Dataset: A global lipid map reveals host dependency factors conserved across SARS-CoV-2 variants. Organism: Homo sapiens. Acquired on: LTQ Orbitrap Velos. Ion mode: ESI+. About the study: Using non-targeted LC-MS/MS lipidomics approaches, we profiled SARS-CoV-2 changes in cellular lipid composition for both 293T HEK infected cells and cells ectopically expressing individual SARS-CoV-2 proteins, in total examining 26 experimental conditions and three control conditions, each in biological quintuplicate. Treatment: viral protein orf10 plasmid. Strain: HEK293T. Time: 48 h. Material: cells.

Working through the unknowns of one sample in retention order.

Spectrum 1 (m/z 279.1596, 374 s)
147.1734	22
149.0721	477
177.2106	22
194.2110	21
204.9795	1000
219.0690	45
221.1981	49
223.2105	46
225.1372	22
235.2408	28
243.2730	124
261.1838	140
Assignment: The ion is C16H23O4+. This scan alone may not settle the call. Some main peaks are unassigned, so the spectrum may be mixed.

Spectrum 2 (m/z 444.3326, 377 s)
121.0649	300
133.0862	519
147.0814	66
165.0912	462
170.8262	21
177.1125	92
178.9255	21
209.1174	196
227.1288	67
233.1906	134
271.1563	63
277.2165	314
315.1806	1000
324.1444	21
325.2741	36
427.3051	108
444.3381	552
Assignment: [M+NH4]+ of C24H42O6, probably CC(C)(C)CC(C)(C)c1ccc(OCCOCCOCCOCCOCCO)cc1. Class: Benzene and substituted derivatives.
Candidates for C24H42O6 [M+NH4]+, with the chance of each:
- CC(C)(C)CC(C)(C)c1ccc(OCCOCCOCCOCCOCCO)cc1, p=71%
- CCCCCC(C)(C)c1ccc(OCCOCCOCCOCCOCCO)cc1, p=4%
- something else, p=25%
Peak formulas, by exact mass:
- 121.0649 = C8H9O+
- 147.0814 = C10H11O+
- 165.0912 = C10H13O2+
- 209.1174 = C12H17O3+
- 227.1288 = C12H19O4+
- 233.1906 = C16H25O+ from *CCOc1ccc(C(C)(C)CC(C)(C)C)cc1
- 315.1806 = C16H27O6+ from *c1ccc(OCCOCCOCCOCCOCCO)cc1
- 427.3051 = C24H43O6+
- 444.3381 = C24H46NO6+ precursor

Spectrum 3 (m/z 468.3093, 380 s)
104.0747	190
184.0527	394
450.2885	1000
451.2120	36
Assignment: Ion formula probably C22H47NO7P+. Some main peaks are unassigned, so the spectrum may be mixed.

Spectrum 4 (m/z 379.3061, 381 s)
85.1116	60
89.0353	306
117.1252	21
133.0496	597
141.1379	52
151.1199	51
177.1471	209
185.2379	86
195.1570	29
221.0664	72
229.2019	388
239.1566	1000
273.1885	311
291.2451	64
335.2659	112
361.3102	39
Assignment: The ion is C20H43O6+. This scan alone may not settle the call. Some main peaks are unassigned, so the spectrum may be mixed.

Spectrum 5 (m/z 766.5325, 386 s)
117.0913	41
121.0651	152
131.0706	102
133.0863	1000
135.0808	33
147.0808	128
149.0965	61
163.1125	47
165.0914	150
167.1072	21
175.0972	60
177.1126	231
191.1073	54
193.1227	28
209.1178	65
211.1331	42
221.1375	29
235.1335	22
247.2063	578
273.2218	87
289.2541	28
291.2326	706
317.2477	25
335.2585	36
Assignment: Tentatively CCCCCCCCCc1ccc(OCCOCCOCCOCCOCCOCCOCCOCCOCCOCCOCCOCCO)cc1 or a related isomer (C39H72O13, [M+NH4]+). Class: Phenol ethers.
Candidates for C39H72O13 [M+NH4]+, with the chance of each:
- CCCCCCCCCc1ccc(OCCOCCOCCOCCOCCOCCOCCOCCOCCOCCOCCOCCO)cc1, p=36%
- CCC(C)CCC(CC)c1ccc(OCCOCCOCCOCCOCCOCCOCCOCCOCCOCCOCCOCCO)cc1, p=4%
- CCCCCCC(C)(C)c1ccc(OCCOCCOCCOCCOCCOCCOCCOCCOCCOCCOCCOCCO)cc1, p=3%
- something else, p=57%
Peak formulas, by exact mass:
- 117.0913 = C6H13O2+
- 121.0651 = C8H9O+
- 131.0706 = C6H11O3+
- 133.0863 = C6H13O3+
- 147.0808 = C10H11O+
- 149.0965 = C10H13O+
- 163.1125 = C11H15O+
- 165.0914 = C10H13O2+
- 175.0972 = C8H15O4+
- 177.1126 = C8H17O4+
- 191.1073 = C12H15O2+
- 209.1178 = C12H17O3+
- 211.1331 = C12H19O3+
- 247.2063 = C17H27O+
- 273.2218 = C19H29O+
- 291.2326 = C19H31O2+

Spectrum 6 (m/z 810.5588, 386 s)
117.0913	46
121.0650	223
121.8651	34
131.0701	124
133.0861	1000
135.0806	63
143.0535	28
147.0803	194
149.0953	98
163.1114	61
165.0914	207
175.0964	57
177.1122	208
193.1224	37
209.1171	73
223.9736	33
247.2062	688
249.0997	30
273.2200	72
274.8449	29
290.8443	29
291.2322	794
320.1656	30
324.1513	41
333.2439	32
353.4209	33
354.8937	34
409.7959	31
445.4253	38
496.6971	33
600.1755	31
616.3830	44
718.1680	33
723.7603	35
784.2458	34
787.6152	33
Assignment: Tentatively CCCCCCCCCc1ccc(OCCOCCOCCOCCOCCOCCOCCOCCOCCOCCOCCOCCOCCO)cc1 or a related isomer (C41H76O14, [M+NH4]+). Class: Phenol ethers.
Candidates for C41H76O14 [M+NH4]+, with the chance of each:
- CCCCCCCCCc1ccc(OCCOCCOCCOCCOCCOCCOCCOCCOCCOCCOCCOCCOCCO)cc1, p=38%
- CCC(C)CCC(CC)c1ccc(OCCOCCOCCOCCOCCOCCOCCOCCOCCOCCOCCOCCOCCO)cc1, p=6%
- CCCCCCC(C)(C)c1ccc(OCCOCCOCCOCCOCCOCCOCCOCCOCCOCCOCCOCCOCCO)cc1, p=5%
- CCCCCC(C)(CC)c1ccc(OCCOCCOCCOCCOCCOCCOCCOCCOCCOCCOCCOCCOCCO)cc1, p=4%
- something else, p=47%
Peak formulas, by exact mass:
- 117.0913 = C6H13O2+
- 121.0650 = C8H9O+
- 131.0701 = C6H11O3+
- 133.0861 = C6H13O3+
- 135.0806 = C9H11O+
- 147.0803 = C10H11O+
- 163.1114 = C11H15O+
- 165.0914 = C10H13O2+
- 175.0964 = C8H15O4+
- 177.1122 = C8H17O4+
- 209.1171 = C12H17O3+
- 247.2062 = C17H27O+
- 291.2322 = C19H31O2+

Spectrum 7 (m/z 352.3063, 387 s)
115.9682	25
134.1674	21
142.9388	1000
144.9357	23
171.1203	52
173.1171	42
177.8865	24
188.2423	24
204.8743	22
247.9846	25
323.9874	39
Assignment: Ion formula probably C18H42NO5+. Another ion of the same compound would help confirm this. Some main peaks are unassigned, so the spectrum may be mixed.

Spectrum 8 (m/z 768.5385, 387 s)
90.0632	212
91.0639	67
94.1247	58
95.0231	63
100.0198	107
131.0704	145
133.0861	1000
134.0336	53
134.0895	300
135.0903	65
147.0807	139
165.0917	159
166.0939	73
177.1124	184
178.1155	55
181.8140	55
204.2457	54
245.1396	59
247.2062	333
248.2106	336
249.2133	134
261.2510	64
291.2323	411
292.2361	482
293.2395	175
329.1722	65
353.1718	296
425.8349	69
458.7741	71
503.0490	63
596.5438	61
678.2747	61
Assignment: Tentatively CCCCCCCCCc1ccc(OCCOCCOCCOCCOCCOCCOCCOCCOCCOCCOCCOCCO)cc1 or a related isomer (C39H72O13, [M+NH4]+). The selected precursor is its M+2 isotope peak.

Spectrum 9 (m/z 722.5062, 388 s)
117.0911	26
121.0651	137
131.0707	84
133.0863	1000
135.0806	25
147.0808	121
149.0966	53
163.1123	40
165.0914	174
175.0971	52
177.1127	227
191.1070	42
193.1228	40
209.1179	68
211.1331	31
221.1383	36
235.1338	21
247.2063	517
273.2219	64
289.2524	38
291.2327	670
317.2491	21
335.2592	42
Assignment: Tentatively CCCCCCCCCc1ccc(OCCOCCOCCOCCOCCOCCOCCOCCOCCOCCOCCO)cc1 or a related isomer (C37H68O12, [M+NH4]+). Class: Phenol ethers.
Candidates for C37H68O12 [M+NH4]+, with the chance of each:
- CCCCCCCCCc1ccc(OCCOCCOCCOCCOCCOCCOCCOCCOCCOCCOCCO)cc1, p=39%
- CCCCCCC(C)(C)c1ccc(OCCOCCOCCOCCOCCOCCOCCOCCOCCOCCOCCO)cc1, p=5%
- CCC(C)CCC(CC)c1ccc(OCCOCCOCCOCCOCCOCCOCCOCCOCCOCCOCCO)cc1, p=5%
- CCCCCC(C)(CC)c1ccc(OCCOCCOCCOCCOCCOCCOCCOCCOCCOCCOCCO)cc1, p=4%
- something else, p=47%
Peak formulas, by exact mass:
- 121.0651 = C8H9O+
- 131.0707 = C6H11O3+
- 133.0863 = C6H13O3+
- 147.0808 = C10H11O+
- 149.0966 = C10H13O+
- 165.0914 = C10H13O2+
- 175.0971 = C8H15O4+
- 177.1127 = C8H17O4+
- 191.1070 = C12H15O2+
- 209.1179 = C12H17O3+
- 247.2063 = C17H27O+
- 273.2219 = C19H29O+
- 291.2327 = C19H31O2+
- 335.2592 = C21H35O3+

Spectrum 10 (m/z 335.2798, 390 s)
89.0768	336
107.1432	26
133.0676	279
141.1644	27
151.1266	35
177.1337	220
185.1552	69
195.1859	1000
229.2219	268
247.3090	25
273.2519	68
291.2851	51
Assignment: The ion is C18H39O5+. This scan alone may not settle the call. Some main peaks are unassigned, so the spectrum may be mixed.

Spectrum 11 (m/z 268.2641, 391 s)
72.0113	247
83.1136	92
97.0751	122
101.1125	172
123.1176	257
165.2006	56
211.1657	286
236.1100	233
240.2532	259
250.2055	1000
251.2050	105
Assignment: Ion formula probably C17H34NO+. This scan alone may not settle the call. Some main peaks are unassigned, so the spectrum may be mixed.

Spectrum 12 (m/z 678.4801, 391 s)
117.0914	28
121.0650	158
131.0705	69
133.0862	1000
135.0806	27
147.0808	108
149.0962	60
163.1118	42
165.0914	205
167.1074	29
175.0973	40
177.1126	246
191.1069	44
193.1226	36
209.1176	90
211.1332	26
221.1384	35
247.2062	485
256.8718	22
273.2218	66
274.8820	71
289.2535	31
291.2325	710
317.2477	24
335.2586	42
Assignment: Tentatively CCCCCCCCCc1ccc(OCCOCCOCCOCCOCCOCCOCCOCCOCCOCCO)cc1 or a related isomer (C35H64O11, [M+NH4]+). Class: Phenol ethers.
Candidates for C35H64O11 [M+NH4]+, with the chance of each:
- CCCCCCCCCc1ccc(OCCOCCOCCOCCOCCOCCOCCOCCOCCOCCO)cc1, p=34%
- CC(C)CC(C)CC(C)c1ccc(OCCOCCOCCOCCOCCOCCOCCOCCOCCOCCO)cc1, p=6%
- CCC(C)CCC(CC)c1ccc(OCCOCCOCCOCCOCCOCCOCCOCCOCCOCCO)cc1, p=6%
- CCCCCCC(C)(C)c1ccc(OCCOCCOCCOCCOCCOCCOCCOCCOCCOCCO)cc1, p=4%
- CC(C)CCCCCCc1ccc(OCCOCCOCCOCCOCCOCCOCCOCCOCCOCCO)cc1, p=3%
- something else, p=47%
Peak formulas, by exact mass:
- 121.0650 = C8H9O+
- 131.0705 = C6H11O3+
- 133.0862 = C6H13O3+
- 147.0808 = C10H11O+
- 149.0962 = C10H13O+
- 163.1118 = C11H15O+
- 165.0914 = C10H13O2+
- 175.0973 = C8H15O4+
- 177.1126 = C8H17O4+
- 191.1069 = C12H15O2+
- 209.1176 = C12H17O3+
- 247.2062 = C17H27O+
- 273.2218 = C19H29O+
- 291.2325 = C19H31O2+
- 335.2586 = C21H35O3+

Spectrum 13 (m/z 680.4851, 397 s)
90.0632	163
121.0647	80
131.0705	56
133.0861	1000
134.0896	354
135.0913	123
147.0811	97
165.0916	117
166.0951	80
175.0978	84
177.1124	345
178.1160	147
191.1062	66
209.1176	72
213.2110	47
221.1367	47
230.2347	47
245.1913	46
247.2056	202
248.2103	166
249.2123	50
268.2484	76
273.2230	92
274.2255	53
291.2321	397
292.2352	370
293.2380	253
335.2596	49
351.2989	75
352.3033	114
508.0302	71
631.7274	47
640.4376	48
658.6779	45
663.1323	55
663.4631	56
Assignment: Ion formula probably C35H68NO11+. The selected precursor is its M+2 isotope peak.

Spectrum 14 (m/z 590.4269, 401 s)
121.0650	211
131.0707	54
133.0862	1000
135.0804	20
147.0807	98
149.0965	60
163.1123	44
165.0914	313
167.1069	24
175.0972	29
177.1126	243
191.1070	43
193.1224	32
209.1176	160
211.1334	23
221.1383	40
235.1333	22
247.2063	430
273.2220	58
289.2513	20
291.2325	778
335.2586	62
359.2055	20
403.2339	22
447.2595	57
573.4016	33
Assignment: Tentatively CCCCCCCCCc1ccc(OCCOCCOCCOCCOCCOCCOCCOCCO)cc1 or a related isomer (C31H56O9, [M+NH4]+).
Candidates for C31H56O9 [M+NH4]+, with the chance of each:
- CCCCCCCCCc1ccc(OCCOCCOCCOCCOCCOCCOCCOCCO)cc1, p=32%
- CCCCCCC(C)(C)c1ccc(OCCOCCOCCOCCOCCOCCOCCOCCO)cc1, p=6%
- CCC(C)CCC(CC)c1ccc(OCCOCCOCCOCCOCCOCCOCCOCCO)cc1, p=4%
- CCCCC(CCCC)c1ccc(OCCOCCOCCOCCOCCOCCOCCOCCO)cc1, p=4%
- CCCCCC(C)(CC)c1ccc(OCCOCCOCCOCCOCCOCCOCCOCCO)cc1, p=3%
- something else, p=51%
Peak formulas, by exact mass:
- 121.0650 = C8H9O+
- 131.0707 = C6H11O3+
- 147.0807 = C10H11O+
- 149.0965 = C10H13O+
- 163.1123 = C11H15O+
- 165.0914 = C10H13O2+
- 191.1070 = C12H15O2+
- 209.1176 = C12H17O3+
- 247.2063 = C17H27O+
- 273.2220 = C19H29O+
- 291.2325 = C19H31O2+
- 447.2595 = C22H39O9+

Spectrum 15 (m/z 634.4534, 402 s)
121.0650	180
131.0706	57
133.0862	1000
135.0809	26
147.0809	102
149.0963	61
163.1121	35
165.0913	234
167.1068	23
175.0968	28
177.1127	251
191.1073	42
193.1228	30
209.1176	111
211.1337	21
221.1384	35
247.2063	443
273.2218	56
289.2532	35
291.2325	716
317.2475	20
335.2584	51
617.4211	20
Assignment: Tentatively Nonoxynol-9, CCCCCCCCCc1ccc(OCCOCCOCCOCCOCCOCCOCCOCCOCCO)cc1 (C33H60O10, [M+NH4]+). Class: Phenol ethers.
Candidates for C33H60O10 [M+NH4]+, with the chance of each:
- Nonoxynol-9, CCCCCCCCCc1ccc(OCCOCCOCCOCCOCCOCCOCCOCCOCCO)cc1, p=52%
- CCC(C)CCC(CC)c1ccc(OCCOCCOCCOCCOCCOCCOCCOCCOCCO)cc1, p=7%
- CCC(C)CC(C)(CC)c1ccc(OCCOCCOCCOCCOCCOCCOCCOCCOCCO)cc1, p=6%
- CCCCCCC(C)(C)c1ccc(OCCOCCOCCOCCOCCOCCOCCOCCOCCO)cc1, p=5%
- something else, p=30%
Peak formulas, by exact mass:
- 121.0650 = C8H9O+
- 131.0706 = C6H11O3+
- 133.0862 = C6H13O3+
- 147.0809 = C10H11O+
- 149.0963 = C10H13O+
- 165.0913 = C10H13O2+
- 177.1127 = C8H17O4+
- 191.1073 = C12H15O2+
- 209.1176 = C12H17O3+
- 247.2063 = C17H27O+
- 273.2218 = C19H29O+
- 291.2325 = C19H31O2+
- 335.2584 = C21H35O3+

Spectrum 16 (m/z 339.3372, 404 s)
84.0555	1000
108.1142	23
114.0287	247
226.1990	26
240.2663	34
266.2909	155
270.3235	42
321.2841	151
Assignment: Ion formula probably C21H43N2O+. This scan alone may not settle the call.
